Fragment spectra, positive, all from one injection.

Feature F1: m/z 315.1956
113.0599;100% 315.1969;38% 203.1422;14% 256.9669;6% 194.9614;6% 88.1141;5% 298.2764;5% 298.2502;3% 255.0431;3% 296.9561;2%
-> Candidate ion formulas, none certain: C20H27O3+ (score 0.60, explains 41%). If C20H27O3+: fragment formulas: 203.1422 C14H19O+, 113.0599 C6H9O2+. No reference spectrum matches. It comes off at 1.3 min.

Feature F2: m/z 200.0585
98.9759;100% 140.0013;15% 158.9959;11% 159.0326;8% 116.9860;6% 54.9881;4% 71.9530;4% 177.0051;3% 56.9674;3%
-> Reads as calcium adduct ion (CaC7H14NO3+). It comes off at 1.4 min.

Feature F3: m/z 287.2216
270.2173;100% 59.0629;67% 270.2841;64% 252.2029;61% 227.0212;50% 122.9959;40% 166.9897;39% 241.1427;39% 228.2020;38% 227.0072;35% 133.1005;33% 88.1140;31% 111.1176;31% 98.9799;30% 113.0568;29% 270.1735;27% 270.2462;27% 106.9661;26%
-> Tentative composition C16H31O4+. It comes off at 1.7 min.

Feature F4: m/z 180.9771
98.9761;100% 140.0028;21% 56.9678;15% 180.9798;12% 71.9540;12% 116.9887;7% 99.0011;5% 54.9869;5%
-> Reads as inorganic or metal-containing ion. It comes off at 2.2 min.

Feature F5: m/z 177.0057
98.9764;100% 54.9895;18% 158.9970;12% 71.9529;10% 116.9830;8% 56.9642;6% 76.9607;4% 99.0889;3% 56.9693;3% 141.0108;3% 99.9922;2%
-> Reads as metal adduct ion. It comes off at 2.3 min.

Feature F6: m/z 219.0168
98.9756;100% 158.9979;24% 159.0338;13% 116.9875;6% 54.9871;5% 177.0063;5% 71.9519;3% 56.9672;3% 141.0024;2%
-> Reads as metal adduct ion. It comes off at 2.3 min.

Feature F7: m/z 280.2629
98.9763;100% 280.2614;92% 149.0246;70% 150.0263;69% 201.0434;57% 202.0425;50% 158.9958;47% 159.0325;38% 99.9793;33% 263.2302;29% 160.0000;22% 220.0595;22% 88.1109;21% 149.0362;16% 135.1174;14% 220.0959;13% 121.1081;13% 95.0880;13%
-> Composition C18H34NO+; not identified further. A better scan would help confirm this. It comes off at 2.3 min.

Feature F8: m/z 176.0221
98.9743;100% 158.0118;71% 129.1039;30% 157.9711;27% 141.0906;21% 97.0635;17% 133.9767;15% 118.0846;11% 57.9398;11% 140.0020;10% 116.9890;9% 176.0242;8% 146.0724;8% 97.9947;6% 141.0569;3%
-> Reads as calcium adduct ion (CaC4H10NO4+). It comes off at 2.6 min.

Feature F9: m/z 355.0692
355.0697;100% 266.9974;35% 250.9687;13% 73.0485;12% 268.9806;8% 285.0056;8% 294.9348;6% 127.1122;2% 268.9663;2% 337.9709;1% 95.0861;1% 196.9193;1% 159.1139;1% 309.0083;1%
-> Reads as siloxane background ion. It comes off at 3.0 min.

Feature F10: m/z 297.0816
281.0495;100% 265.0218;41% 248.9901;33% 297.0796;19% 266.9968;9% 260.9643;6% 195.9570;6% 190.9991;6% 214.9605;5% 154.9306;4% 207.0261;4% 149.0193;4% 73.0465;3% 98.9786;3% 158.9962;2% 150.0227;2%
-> Reads as siloxane background ion. It comes off at 3.5 min.

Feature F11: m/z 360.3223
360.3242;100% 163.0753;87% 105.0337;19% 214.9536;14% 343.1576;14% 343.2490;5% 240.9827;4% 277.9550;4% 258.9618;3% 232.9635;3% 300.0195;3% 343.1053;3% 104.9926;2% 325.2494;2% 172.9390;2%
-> Tentative composition C22H43NNaO+. This ion alone may not settle the call. It comes off at 4.7 min.

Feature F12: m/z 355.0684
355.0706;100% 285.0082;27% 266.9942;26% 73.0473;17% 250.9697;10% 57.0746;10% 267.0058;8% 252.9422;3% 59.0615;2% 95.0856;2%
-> Low-mass fragments fit 95.0856 C7H11+, 59.0615 C2H7N2+. Formula: undetermined. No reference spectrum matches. It comes off at 5.4 min.

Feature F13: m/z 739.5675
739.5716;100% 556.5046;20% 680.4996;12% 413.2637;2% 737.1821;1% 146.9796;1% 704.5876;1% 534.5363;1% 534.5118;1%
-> Ion C40H81N2NaO6P+, likely [M+Na]+ of C40H81N2O6P; structure open. Class: Sphingolipids. It comes off at 5.7 min.
Peak assignments: m/z 680.4996 C37H72NNaO6P+ (loss of C3H9N) | m/z 739.5716 C40H81N2NaO6P+ precursor

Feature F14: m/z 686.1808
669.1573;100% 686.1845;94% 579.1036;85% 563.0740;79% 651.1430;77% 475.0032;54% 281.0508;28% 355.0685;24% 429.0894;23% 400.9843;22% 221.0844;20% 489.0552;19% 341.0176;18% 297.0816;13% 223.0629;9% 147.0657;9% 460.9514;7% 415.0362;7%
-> Mass differences fit NH3 to 669.1573, H2O + NH3 to 651.1430. Formula: undetermined. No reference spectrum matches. It comes off at 6.0 min.

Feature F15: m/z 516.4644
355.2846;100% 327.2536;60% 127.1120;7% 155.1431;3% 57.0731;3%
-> Composition C30H62NO5+; not identified further. Much of the strong signal is not assigned to this ion. It comes off at 6.1 min.

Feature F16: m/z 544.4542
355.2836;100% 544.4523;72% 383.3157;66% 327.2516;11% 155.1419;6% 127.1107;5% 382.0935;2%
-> Candidate ion formulas, none certain: C31H62NO6+ (score 0.68, explains 88%). If C31H62NO6+: peaks explained: 383.3157 C23H43O4+, 355.2836 C21H39O4+, 327.2516 C19H35O4+, 155.1419 C10H19O+, 127.1107 C8H15O+. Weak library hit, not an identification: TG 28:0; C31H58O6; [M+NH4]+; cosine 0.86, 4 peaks. It comes off at 6.8 min.

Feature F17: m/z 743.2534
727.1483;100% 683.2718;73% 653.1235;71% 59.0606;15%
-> Tentative composition C36H40N4NaO12+. It comes off at 7.0 min.

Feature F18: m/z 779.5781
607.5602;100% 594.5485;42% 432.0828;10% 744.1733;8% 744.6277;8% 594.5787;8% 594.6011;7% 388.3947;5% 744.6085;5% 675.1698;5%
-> Ion C42H84O10P+, likely [M+H]+ of C42H83O10P; structure open. A better scan would help confirm this. It comes off at 7.0 min.

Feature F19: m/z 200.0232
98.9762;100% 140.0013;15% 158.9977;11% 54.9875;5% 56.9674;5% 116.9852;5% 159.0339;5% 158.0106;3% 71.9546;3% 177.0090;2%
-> Reads as calcium adduct ion (CaC6H10NO4+). It comes off at 7.5 min.

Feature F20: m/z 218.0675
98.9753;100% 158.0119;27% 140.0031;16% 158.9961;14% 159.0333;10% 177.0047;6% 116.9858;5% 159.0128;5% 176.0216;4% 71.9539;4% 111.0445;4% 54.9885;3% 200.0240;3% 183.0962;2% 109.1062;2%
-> Reads as calcium adduct ion (CaC5H17NO4Na+). It comes off at 7.9 min.

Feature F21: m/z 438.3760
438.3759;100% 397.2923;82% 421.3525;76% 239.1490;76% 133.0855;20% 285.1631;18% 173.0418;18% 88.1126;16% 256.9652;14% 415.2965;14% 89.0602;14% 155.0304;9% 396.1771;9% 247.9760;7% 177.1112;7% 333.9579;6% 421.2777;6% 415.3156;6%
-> Ion C23H52NO6+, likely [M+NH4]+ of C23H48O6; structure open. A better scan would help confirm this. It comes off at 7.9 min.
Possible structures for C23H48O6 [M+NH4]+ (probability): 2-[2-[2-[2-(2-tridecoxyethoxy)ethoxy]ethoxy]ethoxy]ethanol, CCCCCCCCCCCCCOCCOCCOCCOCCOCCO (0.20) | none of these (0.80)
Peak assignments: m/z 239.1490 C10H23O6+ (loss of C13H29N) | m/z 421.3525 C23H49O6+ (loss of NH3) | m/z 438.3759 C23H52NO6+ precursor

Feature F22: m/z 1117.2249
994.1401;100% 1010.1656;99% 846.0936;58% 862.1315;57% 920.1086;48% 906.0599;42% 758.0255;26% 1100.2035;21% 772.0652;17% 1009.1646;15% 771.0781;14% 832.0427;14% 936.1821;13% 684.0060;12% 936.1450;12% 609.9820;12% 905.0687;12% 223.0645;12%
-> Mass differences fit NH3 to 1100.2035. Formula: undetermined. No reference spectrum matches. It comes off at 8.2 min.

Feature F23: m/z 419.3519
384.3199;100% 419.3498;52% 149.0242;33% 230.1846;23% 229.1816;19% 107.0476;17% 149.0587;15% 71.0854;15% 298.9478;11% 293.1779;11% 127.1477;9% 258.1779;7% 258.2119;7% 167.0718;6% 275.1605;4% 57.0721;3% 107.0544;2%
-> Tentative composition C27H47O3+. It comes off at 8.3 min.

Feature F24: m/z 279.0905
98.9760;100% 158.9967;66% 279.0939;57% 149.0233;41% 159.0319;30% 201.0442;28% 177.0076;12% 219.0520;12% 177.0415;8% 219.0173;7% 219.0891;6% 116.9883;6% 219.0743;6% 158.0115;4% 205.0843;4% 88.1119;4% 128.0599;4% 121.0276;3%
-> Reads as metal adduct ion. It comes off at 8.9 min.

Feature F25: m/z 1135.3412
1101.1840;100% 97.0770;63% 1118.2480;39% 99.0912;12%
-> Low-mass fragments fit 99.0912 C5H11N2+, 97.0770 C5H9N2+. Formula: undetermined. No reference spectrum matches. It comes off at 10.0 min.

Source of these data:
Study design: Human vitreous was collected during surgery from patients with different eye diseases and profiled for amino acids and lipids. The design compares diagnosis groups: epiretinal membrane, proliferative diabetic retinopathy and retinal detachment. No treatments were applied.
Sample metadata: run type: standard; method: positive mode; material: lipid standards
Project: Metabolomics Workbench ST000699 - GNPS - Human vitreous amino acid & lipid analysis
Tags: Metabolomics Workbench, ST000699, MS analysis
Accession: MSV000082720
